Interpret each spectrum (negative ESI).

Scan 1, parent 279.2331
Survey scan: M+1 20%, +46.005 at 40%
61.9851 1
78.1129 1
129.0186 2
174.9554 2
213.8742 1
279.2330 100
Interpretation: Tentative composition C18H31O2-. tR 333 s. Collision energy 21.5.

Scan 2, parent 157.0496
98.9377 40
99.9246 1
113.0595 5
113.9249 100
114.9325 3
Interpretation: Reads as inorganic or metal-containing ion. Confidence 0.80. The spectrum may be mixed. tR 333 s. Collision energy 21.5.

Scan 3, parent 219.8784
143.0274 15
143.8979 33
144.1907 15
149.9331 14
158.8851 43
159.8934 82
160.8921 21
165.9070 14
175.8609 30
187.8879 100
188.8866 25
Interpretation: Reads as inorganic or metal-containing ion. Confidence 0.80. The spectrum may be mixed. tR 333 s. Collision energy 21.5.

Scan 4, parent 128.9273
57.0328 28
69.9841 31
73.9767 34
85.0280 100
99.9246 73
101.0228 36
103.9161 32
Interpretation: Reads as inorganic or metal-containing ion. This scan alone may not settle the call. Confidence 0.78. The spectrum may be mixed. tR 334 s. Collision energy 21.5.

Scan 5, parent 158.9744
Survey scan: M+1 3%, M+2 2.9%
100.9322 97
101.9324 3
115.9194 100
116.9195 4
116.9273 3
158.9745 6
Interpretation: Reads as inorganic or metal-containing ion. Confidence 0.80. tR 334 s. Collision energy 21.5.

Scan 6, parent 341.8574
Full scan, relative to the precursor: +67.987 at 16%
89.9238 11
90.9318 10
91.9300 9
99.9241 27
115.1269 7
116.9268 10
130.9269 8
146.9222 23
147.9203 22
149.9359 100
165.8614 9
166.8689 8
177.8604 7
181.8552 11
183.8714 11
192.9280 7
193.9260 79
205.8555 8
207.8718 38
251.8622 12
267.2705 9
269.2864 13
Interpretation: Reads as inorganic or metal-containing ion. Confidence 0.80. tR 335 s. Collision energy 21.5.

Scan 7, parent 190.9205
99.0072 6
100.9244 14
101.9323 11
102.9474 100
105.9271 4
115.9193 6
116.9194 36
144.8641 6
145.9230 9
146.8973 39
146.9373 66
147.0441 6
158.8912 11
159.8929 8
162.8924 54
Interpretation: Reads as inorganic or metal-containing ion. Confidence 0.80. The spectrum may be mixed. tR 335 s. Collision energy 21.5.

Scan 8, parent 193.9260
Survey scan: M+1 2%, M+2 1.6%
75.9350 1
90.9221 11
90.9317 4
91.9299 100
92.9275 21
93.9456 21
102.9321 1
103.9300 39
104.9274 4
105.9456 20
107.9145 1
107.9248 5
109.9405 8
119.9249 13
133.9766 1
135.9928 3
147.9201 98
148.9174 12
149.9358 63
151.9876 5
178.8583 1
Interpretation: Reads as inorganic or metal-containing ion. Confidence 0.80. tR 337 s. Collision energy 21.5.

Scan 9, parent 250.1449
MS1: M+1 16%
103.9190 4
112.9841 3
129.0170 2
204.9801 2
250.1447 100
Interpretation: Reads as inorganic or metal-containing ion. This scan alone may not settle the call. Confidence 0.78. tR 338 s. Collision energy 21.5.

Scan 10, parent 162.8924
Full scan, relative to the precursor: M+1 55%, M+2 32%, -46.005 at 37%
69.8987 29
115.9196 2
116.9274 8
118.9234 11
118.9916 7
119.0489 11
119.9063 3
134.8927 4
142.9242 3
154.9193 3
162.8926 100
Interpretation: Reads as inorganic or metal-containing ion. Confidence 0.65. tR 339 s. Collision energy 21.5.

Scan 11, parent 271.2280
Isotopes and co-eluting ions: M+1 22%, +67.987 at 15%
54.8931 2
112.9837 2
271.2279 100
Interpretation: Tentative composition C16H31O3-. This scan alone may not settle the call. tR 340 s. Collision energy 21.5.

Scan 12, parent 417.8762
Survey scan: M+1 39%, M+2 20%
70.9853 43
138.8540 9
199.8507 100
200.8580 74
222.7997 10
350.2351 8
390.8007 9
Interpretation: Reads as inorganic or metal-containing ion. This scan alone may not settle the call. Confidence 0.78. tR 340 s. Collision energy 21.5.

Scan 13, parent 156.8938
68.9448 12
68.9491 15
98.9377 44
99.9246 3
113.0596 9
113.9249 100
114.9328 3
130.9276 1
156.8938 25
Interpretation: Reads as inorganic or metal-containing ion. Confidence 0.80. The spectrum may be mixed. tR 340 s. Collision energy 21.5.

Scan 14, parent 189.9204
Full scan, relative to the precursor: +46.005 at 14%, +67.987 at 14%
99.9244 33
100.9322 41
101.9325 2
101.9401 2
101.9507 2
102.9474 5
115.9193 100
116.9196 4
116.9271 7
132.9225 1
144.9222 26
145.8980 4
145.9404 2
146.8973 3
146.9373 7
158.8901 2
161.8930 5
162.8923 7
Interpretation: Reads as inorganic or metal-containing ion. Confidence 0.80. tR 340 s. Collision energy 21.5.

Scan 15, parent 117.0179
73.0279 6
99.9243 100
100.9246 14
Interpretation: Reads as inorganic or metal-containing ion. Confidence 0.80. The spectrum may be mixed. tR 341 s. Collision energy 21.5.

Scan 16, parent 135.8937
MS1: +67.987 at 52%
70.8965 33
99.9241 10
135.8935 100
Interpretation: Reads as inorganic or metal-containing ion. This scan alone may not settle the call. Confidence 0.78. tR 341 s. Collision energy 21.5.

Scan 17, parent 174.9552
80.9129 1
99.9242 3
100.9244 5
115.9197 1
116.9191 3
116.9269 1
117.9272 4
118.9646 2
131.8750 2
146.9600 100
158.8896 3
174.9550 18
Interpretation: Reads as inorganic or metal-containing ion. Confidence 0.80. tR 342 s. Collision energy 21.5.

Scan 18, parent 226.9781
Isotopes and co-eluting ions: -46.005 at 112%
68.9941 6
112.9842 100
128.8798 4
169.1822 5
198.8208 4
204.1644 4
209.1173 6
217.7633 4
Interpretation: Reads as inorganic or metal-containing ion. This scan alone may not settle the call. Confidence 0.78. tR 343 s. Collision energy 21.5.

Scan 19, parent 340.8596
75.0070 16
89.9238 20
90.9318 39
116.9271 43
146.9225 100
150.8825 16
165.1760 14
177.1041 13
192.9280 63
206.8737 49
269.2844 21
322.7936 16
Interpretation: Reads as inorganic or metal-containing ion. Confidence 0.80. The spectrum may be mixed. tR 343 s. Collision energy 21.5.

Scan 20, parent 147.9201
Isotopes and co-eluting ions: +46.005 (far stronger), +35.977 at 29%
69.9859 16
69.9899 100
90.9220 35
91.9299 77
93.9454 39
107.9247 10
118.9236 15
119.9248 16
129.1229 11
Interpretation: Reads as inorganic or metal-containing ion. Confidence 0.80. tR 344 s. Collision energy 21.5.

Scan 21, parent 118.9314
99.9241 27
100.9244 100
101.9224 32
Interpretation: Reads as inorganic or metal-containing ion. Confidence 0.80. The spectrum may be mixed. tR 344 s. Collision energy 21.5.

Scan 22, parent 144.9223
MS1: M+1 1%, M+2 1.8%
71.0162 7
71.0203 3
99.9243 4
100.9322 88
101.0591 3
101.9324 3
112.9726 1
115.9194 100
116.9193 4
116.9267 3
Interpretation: Reads as inorganic or metal-containing ion. Confidence 0.80. tR 344 s. Collision energy 21.5.

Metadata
Sample origin: Solanum lycopersicum
MS platform: Thermo Q Exactive Plus Orbitrap
Sample: method: C30 reversed phase, negative mode; extract: isopropanol/chloroform/methanol lipid extraction; treatment: control (no waterlogging); material: roots; strain: Moneymaker; chromatography: Reversed phase; Thermo Accucore C30 (150 x 2.1mm,2.6um)
Project: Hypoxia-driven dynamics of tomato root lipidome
